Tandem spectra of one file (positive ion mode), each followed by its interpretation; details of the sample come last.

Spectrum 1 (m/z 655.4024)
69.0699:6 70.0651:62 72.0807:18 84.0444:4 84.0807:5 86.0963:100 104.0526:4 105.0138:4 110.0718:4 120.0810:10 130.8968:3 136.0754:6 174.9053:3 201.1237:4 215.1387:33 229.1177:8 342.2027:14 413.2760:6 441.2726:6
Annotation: By mass alone: 136.0754 C8H10NO+, 120.0810 C8H10N+, 86.0963 C5H12N+, 72.0807 C4H10N+, 70.0651 C4H8N+, 69.0699 C5H9+. Often a marker: 86.0963 (leucine or isoleucine immonium), 70.0651 (proline immonium); isomers are possible. Formula: undetermined. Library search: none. Retention 274 s.

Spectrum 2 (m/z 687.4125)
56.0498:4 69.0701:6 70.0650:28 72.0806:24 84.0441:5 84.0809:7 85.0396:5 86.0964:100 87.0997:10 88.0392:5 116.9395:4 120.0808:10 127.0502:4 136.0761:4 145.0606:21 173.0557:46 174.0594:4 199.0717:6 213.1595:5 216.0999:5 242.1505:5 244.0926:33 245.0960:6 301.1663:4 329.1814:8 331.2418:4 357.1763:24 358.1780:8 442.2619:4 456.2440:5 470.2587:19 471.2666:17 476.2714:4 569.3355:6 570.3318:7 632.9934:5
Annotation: Best ion formula, uncertain: C31H56N7O10+. The selected precursor is its M+1 isotope peak. Retention 275 s.

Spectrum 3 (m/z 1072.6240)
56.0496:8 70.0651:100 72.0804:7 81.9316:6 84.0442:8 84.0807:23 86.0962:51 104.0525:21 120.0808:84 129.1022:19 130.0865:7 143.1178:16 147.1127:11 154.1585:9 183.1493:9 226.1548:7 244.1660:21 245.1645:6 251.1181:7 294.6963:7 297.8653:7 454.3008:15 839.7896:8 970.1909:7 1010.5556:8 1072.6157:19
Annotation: By mass alone: 154.1585 C10H20N+, 147.1127 C6H15N2O2+, 143.1178 C7H15N2O+, 130.0865 C6H12NO2+, 129.1022 C6H13N2O+, 120.0808 C8H10N+, 86.0962 C5H12N+, 84.0807 C5H10N+, 84.0442 C4H6NO+, 72.0804 C4H10N+, 70.0651 C4H8N+, 56.0496 C3H6N+. Often a marker: 120.0808 (phenylalanine immonium), 86.0962 (leucine or isoleucine immonium), 84.0807 (lysine or pipecolate immonium); isomers are possible. Formula: undetermined. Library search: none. Retention 282 s.

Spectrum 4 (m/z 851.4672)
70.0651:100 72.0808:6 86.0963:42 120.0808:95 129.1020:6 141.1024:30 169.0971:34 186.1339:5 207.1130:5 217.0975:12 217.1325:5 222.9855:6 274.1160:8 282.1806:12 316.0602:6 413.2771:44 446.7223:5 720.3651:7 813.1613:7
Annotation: Likely formula C43H62N8O10 ([M+H]+, ion C43H63N8O10+). Retention 301 s.
Candidates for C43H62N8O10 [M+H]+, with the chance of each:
CC(C)CC(NC(=O)C(CC(C)C)NC(=O)C(C)NC(=O)C1CCCN1C(=O)C(Cc1ccccc1)NC(=O)CNC(=O)C(CO)NC(=O)C(N)Cc1ccccc1)C(=O)O (in silico) (0.10)
none of these (0.90)
Annotated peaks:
m/z 70.0651 C4H8N+
m/z 72.0808 C4H10N+
m/z 86.0963 C5H12N+
m/z 120.0808 C8H10N+
m/z 129.1020 C6H13N2O+
m/z 141.1024 C7H13N2O+
m/z 169.0971 C8H13N2O2+
m/z 207.1130 C11H15N2O2+
m/z 217.0975 C12H13N2O2+
m/z 282.1806 C14H24N3O3+
m/z 316.0602 C19H10NO4+

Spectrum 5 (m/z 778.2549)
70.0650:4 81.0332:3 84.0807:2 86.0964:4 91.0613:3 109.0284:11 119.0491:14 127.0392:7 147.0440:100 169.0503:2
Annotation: [M+NH4]+ of C36H40O18; a weak lead is CC(=O)OCC1OC(OC2(COC(C)=O)OC(COC(=O)C=Cc3ccc(O)cc3)C(O)C2OC(=O)C=Cc2ccc(O)cc2)C(OC(C)=O)C(O)C1O or something close to it. Likely class: Carboxylic acids and derivatives. Retention 309 s.
Candidates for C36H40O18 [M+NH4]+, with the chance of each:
CC(=O)OCC1OC(OC2(COC(C)=O)OC(COC(=O)C=Cc3ccc(O)cc3)C(O)C2OC(=O)C=Cc2ccc(O)cc2)C(OC(C)=O)C(O)C1O (0.12)
CC(=O)OCC1OC(OC2(CO)OC(COC(=O)C=Cc3ccc(O)cc3)C(O)C2OC(=O)C=Cc2ccc(O)cc2)C(OC(C)=O)C(O)C1OC(C)=O (in silico) (0.08)
CC(=O)OCC1OC(OC2(CO)OC(COC(=O)C=Cc3ccc(O)cc3)C(O)C2OC(=O)C=Cc2ccc(O)cc2)C(O)C(OC(C)=O)C1OC(C)=O (in silico) (0.06)
none of these (0.74)
Annotated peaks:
m/z 109.0284 C6H5O2+
m/z 119.0491 C8H7O+
m/z 127.0392 C6H7O3+
m/z 147.0440 C9H7O2+

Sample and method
Source: Mus musculus
Instrument: Q Exactive
Study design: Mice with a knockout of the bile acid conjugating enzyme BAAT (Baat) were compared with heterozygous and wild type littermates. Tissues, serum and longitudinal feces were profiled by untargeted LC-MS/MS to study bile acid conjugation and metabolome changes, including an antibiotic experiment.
Extract: 70% methanol
Material: feces
Genotype: heterozygous Baat knockout
Title: BAAT knockout mouse metabolome
Repository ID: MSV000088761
